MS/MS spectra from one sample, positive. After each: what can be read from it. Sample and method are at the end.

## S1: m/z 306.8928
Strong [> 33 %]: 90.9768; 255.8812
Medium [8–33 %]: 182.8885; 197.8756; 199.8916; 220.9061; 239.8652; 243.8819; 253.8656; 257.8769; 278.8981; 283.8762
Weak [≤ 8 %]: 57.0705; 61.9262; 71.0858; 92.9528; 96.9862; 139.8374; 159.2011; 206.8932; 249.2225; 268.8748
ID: Reads as inorganic or metal-containing ion. (p = 0.80). RT = 5.0 min

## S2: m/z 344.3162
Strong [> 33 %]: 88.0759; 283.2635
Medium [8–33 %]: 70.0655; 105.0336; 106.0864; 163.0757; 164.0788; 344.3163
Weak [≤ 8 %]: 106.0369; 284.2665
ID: Tentatively N,N-bis(2-hydroxyethyl)hexadecanamide, CCCCCCCCCCCCCCCC(=O)N(CCO)CCO or a related isomer (C20H41NO3, [M+H]+). (p = 0.55). RT = 5.1 min.
Chance of each structure for C20H41NO3 [M+H]+: N,N-bis(2-hydroxyethyl)hexadecanamide, CCCCCCCCCCCCCCCC(=O)N(CCO)CCO: 0.55; 2-(2-hydroxyethylamino)ethyl hexadecanoate, CCCCCCCCCCCCCCCC(=O)OCCNCCO (in silico): 0.04; not listed: 0.41
Peaks: 70.0655: C4H8N+; 88.0759: C4H10NO+; 106.0864: C4H12NO2+; 283.2635: C18H35O2+; 344.3163: precursor

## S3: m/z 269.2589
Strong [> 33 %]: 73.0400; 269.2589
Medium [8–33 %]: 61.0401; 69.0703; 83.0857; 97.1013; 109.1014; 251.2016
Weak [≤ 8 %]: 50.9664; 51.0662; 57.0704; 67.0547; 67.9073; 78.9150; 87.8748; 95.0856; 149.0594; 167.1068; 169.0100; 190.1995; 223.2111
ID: Ion C16H33N2O+, likely [M+H]+ of C16H32N2O; structure open. (p = 0.76). RT = 4.8 min.
Peaks: 57.0704: C4H9+; 67.0547: C5H7+; 69.0703: C5H9+; 73.0400: C2H5N2O+; 83.0857: C6H11+; 95.0856: C7H11+; 97.1013: C7H13+; 109.1014: C8H13+; 269.2589: precursor

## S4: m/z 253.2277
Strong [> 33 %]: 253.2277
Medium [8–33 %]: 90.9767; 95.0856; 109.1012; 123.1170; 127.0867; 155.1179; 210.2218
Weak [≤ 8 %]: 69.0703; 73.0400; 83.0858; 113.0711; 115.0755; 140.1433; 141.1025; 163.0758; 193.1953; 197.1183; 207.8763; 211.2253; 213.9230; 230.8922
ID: Ion formula probably C15H29N2O+. (p = 0.88). RT = 5.0 min.
Peaks: 69.0703: C5H9+; 73.0400: C2H5N2O+; 83.0858: C6H11+; 95.0856: C7H11+; 109.1012: C8H13+; 113.0711: C5H9N2O+; 123.1170: C9H15+; 127.0867: C6H11N2O+; 140.1433: C9H18N+; 141.1025: C7H13N2O+; 155.1179: C8H15N2O+; 193.1953: C14H25+; 210.2218: C14H28N+; 253.2277: precursor

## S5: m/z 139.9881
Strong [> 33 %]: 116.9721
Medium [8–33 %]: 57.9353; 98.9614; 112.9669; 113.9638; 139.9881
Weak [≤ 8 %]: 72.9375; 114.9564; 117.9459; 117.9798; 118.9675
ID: Reads as inorganic or metal-containing ion. (p = 0.80). RT = 5.3 min

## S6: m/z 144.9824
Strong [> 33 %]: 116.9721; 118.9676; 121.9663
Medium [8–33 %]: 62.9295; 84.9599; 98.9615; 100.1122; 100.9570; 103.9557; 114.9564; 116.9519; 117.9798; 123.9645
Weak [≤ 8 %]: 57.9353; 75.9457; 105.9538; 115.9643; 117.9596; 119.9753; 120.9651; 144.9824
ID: Reads as inorganic or metal-containing ion. (p = 0.80). RT = 5.0 min

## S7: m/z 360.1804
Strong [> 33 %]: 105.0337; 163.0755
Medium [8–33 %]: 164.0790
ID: Tentatively Di(propylene glycol) dibenzoate, CC(COCC(C)OC(=O)c1ccccc1)OC(=O)c1ccccc1 (C20H22O5, [M+NH4]+). Likely class: Benzene and substituted derivatives. (p = 0.63). RT = 5.1 min.
Chance of each structure for C20H22O5 [M+NH4]+: Di(propylene glycol) dibenzoate, CC(COCC(C)OC(=O)c1ccccc1)OC(=O)c1ccccc1: 0.63; 2-(2-benzoyloxypropoxy)propyl benzoate, CC(COC(=O)c1ccccc1)OCC(C)OC(=O)c1ccccc1: 0.14; 2-(1-benzoyloxypropan-2-yloxy)propyl benzoate, CC(COC(=O)c1ccccc1)OC(C)COC(=O)c1ccccc1: 0.06; 3-(3-benzoyloxypropoxy)propyl benzoate, O=C(OCCCOCCCOC(=O)c1ccccc1)c1ccccc1: 0.04; not listed: 0.13
Peaks: 105.0337: C7H5O+; 163.0755: C10H11O2+

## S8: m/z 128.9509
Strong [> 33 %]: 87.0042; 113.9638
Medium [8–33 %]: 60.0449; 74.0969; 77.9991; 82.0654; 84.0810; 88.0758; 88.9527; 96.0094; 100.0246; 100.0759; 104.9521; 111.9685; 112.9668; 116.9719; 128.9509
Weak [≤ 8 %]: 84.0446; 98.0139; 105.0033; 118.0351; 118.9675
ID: Unassigned. RT = 5.2 min

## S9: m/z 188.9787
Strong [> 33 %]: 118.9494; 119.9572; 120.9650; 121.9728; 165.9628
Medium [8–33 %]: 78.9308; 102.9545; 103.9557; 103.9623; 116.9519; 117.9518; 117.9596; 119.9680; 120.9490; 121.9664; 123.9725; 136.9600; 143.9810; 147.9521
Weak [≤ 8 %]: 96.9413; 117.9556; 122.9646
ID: Reads as inorganic or metal-containing ion. (p = 0.80). RT = 5.1 min

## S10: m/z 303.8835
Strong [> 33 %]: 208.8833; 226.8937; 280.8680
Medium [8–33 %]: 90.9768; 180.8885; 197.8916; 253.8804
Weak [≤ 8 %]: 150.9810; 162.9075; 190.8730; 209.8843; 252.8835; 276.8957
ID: Reads as inorganic or metal-containing ion. (p = 0.80). RT = 5.2 min

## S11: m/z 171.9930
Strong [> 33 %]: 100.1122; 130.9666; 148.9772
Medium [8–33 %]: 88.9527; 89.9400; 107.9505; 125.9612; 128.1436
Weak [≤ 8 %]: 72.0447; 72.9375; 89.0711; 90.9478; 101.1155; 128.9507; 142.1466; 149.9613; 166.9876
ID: Reads as inorganic or metal-containing ion. (p = 0.80). RT = 4.8 min

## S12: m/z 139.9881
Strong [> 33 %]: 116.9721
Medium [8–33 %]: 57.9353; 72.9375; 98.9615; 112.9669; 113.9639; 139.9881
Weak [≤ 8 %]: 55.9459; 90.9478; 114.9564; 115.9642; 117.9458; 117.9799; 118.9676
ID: Reads as inorganic or metal-containing ion. (p = 0.80). RT = 4.9 min

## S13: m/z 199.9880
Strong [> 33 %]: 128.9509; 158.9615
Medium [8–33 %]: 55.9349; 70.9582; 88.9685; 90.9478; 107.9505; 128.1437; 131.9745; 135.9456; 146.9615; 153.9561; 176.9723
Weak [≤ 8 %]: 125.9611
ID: Reads as inorganic or metal-containing ion. (p = 0.80). RT = 5.3 min

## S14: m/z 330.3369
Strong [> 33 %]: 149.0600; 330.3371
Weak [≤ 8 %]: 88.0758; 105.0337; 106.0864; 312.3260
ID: Ion C20H44NO2+, likely [M+NH4]+ of C20H40O2; structure open. RT = 5.0 min

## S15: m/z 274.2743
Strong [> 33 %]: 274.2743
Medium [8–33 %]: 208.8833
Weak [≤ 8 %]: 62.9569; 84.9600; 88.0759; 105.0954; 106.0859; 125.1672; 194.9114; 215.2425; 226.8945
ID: Ion formula probably C16H36NO2+. RT = 5.1 min

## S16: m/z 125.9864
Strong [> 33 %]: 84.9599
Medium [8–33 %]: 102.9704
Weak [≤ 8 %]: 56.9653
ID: Reads as calcium adduct ion (CaC3H4NO2+). (p = 0.65). RT = 5.2 min

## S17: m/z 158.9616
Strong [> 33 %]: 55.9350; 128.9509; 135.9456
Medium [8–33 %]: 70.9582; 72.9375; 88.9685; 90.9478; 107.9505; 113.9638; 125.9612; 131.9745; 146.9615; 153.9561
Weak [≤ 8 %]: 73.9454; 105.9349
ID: Reads as inorganic or metal-containing ion. (p = 0.80). RT = 5.1 min

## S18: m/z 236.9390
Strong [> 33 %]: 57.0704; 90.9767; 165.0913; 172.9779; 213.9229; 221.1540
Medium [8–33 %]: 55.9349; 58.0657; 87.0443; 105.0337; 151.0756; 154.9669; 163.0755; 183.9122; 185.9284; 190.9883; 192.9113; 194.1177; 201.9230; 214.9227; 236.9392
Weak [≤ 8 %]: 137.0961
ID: Reads as inorganic or metal-containing ion. (p = 0.80). RT = 5.1 min

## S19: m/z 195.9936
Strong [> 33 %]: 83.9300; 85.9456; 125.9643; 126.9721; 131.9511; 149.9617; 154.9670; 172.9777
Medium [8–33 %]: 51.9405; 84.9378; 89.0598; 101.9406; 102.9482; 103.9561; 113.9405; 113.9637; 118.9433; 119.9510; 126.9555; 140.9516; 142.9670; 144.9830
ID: Reads as inorganic or metal-containing ion. (p = 0.80). RT = 5.2 min

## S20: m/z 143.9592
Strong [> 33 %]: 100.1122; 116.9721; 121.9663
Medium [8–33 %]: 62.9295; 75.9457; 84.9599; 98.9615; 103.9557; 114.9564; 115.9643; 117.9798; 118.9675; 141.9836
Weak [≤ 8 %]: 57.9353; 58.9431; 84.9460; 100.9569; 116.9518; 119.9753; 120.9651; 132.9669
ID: Reads as inorganic or metal-containing ion. (p = 0.80). RT = 5.1 min

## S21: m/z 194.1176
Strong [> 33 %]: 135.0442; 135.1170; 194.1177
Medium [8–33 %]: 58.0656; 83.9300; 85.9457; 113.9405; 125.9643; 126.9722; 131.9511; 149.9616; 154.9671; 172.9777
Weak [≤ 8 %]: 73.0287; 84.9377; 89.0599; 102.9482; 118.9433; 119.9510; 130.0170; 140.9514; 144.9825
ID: Ion formula probably C11H16NO2+. RT = 5.1 min

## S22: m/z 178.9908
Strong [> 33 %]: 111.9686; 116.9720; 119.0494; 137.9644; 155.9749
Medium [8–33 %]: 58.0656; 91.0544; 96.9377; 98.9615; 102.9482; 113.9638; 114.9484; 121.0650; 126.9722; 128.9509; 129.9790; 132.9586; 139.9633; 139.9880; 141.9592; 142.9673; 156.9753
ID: Reads as inorganic or metal-containing ion. (p = 0.80). RT = 5.1 min

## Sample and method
Mass spectrometer: Q Exactive
Run type: blank
Method: C18 positive mode DDA Q Exactive
Project: Maternal Infant Mouse Antibiotics
